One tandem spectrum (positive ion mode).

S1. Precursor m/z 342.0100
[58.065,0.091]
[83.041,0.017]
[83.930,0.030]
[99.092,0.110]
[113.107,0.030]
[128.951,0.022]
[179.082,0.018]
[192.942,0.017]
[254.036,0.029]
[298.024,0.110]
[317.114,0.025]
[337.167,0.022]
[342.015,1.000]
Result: By mass alone: 113.107 C6H13N2+, 99.092 C5H11N2+, 58.065 C3H8N+. No formula scored well. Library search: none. Retention 0.4 min.

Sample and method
Organism: Rattus norvegicus
Mass spectrometer: Q Exactive
Preparation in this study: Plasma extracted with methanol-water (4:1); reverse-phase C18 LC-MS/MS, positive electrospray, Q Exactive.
Time: day 60
Strain: Sprague-Dawley
Treatment: prebiotic diet
Extract: methanol-water (4:1)
Method: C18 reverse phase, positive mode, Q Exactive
Latitude and longitude as deposited: 40.10 N, 102.50 W
Light cycle: normal light-dark
Material: blood plasma
Study: ONR Primary - Rat - plasma
Keywords: GNPS, ONR, sleep, metabolomics
